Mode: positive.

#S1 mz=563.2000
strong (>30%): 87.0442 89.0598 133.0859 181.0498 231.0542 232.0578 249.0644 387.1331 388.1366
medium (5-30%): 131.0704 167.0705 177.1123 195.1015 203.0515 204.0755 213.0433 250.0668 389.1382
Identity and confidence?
Low-mass fragments fit 89.0598 C4H9O2+, 87.0442 C4H7O2+. Possible markers: 89.0598 (polyethylene glycol unit). Retention time: 120 s.

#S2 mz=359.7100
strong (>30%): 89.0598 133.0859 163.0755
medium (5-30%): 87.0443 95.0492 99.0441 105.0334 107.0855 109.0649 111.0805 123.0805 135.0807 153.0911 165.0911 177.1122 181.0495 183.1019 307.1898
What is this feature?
Low-mass fragments fit 107.0855 C8H11+, 89.0598 C4H9O2+, 87.0443 C4H7O2+. Possible markers: 89.0598 (polyethylene glycol unit). Retention time: 133 s.

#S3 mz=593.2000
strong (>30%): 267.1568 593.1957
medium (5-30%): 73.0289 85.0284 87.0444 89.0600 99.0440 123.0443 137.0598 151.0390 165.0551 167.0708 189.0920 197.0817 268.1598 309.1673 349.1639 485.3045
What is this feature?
Low-mass fragments fit 89.0600 C4H9O2+, 87.0444 C4H7O2+, 85.0284 C4H5O2+, 73.0289 C3H5O2+. Possible markers: 89.0600 (polyethylene glycol unit). Retention time: 132 s.

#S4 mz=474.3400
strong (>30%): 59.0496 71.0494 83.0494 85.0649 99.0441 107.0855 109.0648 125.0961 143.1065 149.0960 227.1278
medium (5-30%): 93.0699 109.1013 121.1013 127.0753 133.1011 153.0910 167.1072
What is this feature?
Low-mass fragments fit 133.1011 C10H13+, 121.1013 C9H13+, 109.1013 C8H13+, 107.0855 C8H11+, 93.0699 C7H9+, 59.0496 C3H7O+. Formula candidates: C25H48NO7+, score 0.23. Retention time: 173 s.

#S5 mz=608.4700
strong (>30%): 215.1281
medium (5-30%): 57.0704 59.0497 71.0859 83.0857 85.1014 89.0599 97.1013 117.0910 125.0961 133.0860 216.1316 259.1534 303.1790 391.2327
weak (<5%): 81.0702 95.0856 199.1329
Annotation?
Low-mass fragments fit 97.1013 C7H13+, 89.0599 C4H9O2+, 85.1014 C6H13+, 83.0857 C6H11+, 71.0859 C5H11+, 59.0497 C3H7O+, 57.0704 C4H9+. Retention time: 306 s.

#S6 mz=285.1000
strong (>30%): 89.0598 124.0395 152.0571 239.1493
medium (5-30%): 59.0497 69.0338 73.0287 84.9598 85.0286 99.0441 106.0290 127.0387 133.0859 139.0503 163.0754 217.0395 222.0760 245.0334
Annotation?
Low-mass fragments fit 89.0598 C4H9O2+, 85.0286 C4H5O2+, 73.0287 C3H5O2+, 69.0338 C4H5O+, 59.0497 C3H7O+. Possible markers: 89.0598 (polyethylene glycol unit). Retention time: 26 s.

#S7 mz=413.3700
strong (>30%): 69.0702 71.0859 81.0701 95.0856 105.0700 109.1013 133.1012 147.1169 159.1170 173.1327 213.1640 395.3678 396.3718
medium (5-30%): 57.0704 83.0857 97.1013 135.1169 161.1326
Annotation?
Low-mass fragments fit 173.1327 C13H17+, 161.1326 C12H17+, 159.1170 C12H15+, 147.1169 C11H15+, 135.1169 C10H15+, 133.1012 C10H13+, 109.1013 C8H13+, 105.0700 C8H9+, 97.1013 C7H13+, 95.0856 C7H11+, 83.0857 C6H11+, 81.0701 C6H9+, 71.0859 C5H11+, 69.0702 C5H9+, 57.0704 C4H9+. Retention time: 288 s.

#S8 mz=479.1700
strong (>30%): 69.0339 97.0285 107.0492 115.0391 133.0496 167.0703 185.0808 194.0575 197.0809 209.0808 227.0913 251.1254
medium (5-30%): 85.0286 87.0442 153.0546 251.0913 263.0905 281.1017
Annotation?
Low-mass fragments fit 115.0391 C5H7O3+, 87.0442 C4H7O2+, 85.0286 C4H5O2+, 69.0339 C4H5O+. Formula candidates: C27H27O8+, score 0.50. Retention time: 103 s.

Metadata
Sample origin: Homo sapiens
Instrument: Q Exactive
Extract: ethanol-water (9:1)
Material: arm skin swab
Method: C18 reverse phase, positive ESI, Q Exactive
Time: day 2
Tags: SEED, untargeted metabolomics, fecal
